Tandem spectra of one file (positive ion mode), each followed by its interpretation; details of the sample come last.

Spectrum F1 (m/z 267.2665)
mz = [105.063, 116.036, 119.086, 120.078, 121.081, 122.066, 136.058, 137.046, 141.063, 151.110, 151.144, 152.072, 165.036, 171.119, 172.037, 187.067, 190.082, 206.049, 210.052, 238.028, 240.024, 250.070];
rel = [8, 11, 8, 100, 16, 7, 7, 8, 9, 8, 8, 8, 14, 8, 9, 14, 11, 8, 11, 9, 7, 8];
No confident match or formula. tR 87 s.

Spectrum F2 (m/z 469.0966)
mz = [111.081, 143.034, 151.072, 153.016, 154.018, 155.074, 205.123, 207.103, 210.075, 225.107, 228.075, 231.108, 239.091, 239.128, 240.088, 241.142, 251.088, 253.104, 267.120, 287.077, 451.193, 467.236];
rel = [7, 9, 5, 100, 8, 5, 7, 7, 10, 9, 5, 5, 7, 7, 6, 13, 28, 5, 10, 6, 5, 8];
The ion is C20H21O13+. Much of the strong signal is not assigned to this ion. tR 171 s.

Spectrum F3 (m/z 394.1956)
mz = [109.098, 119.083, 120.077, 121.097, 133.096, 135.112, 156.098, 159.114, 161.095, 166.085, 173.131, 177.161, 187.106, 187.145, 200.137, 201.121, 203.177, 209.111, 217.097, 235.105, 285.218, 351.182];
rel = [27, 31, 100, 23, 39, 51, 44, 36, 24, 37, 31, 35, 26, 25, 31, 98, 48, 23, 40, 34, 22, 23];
ion = ["", "", "C3H10N3O2+", "C4H13N2O2+", "C5H13N2O2+", "C5H15N2O2+", "", "C7H15N2O2+", "C11H13O+", "", "", "C8H21N2O2+", "", "C9H19N2O2+", "", "", "", "", "C12H13N2O2+", "", "", ""]
Ion C19H28N3O6+, likely [M+H]+ of C19H27N3O6; structure open. This scan alone may not settle the call. Confidence 0.91. tR 190 s.

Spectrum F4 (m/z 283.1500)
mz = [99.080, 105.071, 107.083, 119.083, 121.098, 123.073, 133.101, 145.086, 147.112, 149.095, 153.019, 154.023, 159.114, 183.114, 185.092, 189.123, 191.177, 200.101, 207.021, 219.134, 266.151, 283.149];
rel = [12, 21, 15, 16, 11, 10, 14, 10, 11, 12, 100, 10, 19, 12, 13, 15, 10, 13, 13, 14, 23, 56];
Neutral losses: CH2O2 + H2O to 219.134, C6H10O5 to 121.098. By mass alone: 147.112 C6H15N2O2+, 145.086 C7H13O3+, 133.101 C10H13+, 105.071 C8H9+. tR 223 s.

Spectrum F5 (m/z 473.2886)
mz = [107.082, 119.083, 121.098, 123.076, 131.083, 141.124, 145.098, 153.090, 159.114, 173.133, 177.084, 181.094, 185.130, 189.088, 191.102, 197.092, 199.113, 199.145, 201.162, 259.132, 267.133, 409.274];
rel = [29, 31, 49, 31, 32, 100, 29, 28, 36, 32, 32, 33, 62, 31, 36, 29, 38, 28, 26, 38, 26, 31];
Neutral losses: CH2O2 + H2O to 409.274. By mass alone: 173.133 C13H17+. tR 225 s.

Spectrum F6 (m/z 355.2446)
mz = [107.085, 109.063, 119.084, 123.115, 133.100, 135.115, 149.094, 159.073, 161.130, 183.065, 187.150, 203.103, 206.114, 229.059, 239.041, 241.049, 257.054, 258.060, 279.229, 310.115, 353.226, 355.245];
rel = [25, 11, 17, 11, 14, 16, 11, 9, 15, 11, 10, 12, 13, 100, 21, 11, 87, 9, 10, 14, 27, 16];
Tentative composition C18H36NaO5+. This ion alone may not settle the call. Much of the strong signal is not assigned to this ion. tR 261 s.

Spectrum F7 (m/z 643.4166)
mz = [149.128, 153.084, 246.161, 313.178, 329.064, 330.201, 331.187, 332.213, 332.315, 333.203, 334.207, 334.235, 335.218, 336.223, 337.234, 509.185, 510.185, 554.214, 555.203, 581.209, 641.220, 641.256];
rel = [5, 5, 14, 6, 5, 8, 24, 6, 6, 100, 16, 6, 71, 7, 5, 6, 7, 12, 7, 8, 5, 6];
ion = ["", "", "C16H22O2+•", "", "", "", "C18H28NaO4+", "", "", "C18H30NaO4+", "", "", "C18H32NaO4+", "", "C18H34NaO4+", "", "", "", "", "", "", ""]
Tentative composition C36H60NaO8+. Confidence 0.59. tR 352 s.

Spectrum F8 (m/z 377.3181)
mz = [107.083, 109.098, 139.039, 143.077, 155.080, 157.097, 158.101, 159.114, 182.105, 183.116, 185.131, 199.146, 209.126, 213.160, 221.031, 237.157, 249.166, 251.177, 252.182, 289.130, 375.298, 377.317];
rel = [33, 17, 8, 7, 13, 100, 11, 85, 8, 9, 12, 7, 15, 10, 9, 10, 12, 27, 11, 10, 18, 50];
Tentative composition C28H41+. This scan alone may not settle the call. Much of the strong signal is not assigned to this ion. tR 379 s.

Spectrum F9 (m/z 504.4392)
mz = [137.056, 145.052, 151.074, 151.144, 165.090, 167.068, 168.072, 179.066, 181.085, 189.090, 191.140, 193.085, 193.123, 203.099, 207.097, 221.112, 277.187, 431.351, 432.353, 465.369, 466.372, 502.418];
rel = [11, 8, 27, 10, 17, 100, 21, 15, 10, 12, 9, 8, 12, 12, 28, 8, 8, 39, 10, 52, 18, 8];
Unknown. tR 553 s.

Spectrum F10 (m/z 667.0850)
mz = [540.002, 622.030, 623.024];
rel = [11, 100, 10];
Ranked ion formulas (unconfirmed): C19H28N2O22P+ 0.10. Neutral losses: C2H7N to 622.030. tR 839 s.

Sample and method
Sample origin: Atta texana
MS platform: maXis
Material: fungus garden
Extract: dichloromethane-methanol (2:1)
Setting: fungus garden layer A
Method: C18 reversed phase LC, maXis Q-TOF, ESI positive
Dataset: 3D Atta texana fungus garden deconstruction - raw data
Tags: Atta texana, Fungus-growing Atta texana
